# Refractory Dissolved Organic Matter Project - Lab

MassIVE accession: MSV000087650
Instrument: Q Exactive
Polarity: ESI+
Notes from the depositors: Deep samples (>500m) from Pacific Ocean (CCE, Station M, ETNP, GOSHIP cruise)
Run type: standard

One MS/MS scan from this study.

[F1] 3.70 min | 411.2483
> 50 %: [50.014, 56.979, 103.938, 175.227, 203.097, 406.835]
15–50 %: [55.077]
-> Composition C21H35N2O6+; not identified further. Another ion of the same compound would help confirm this.
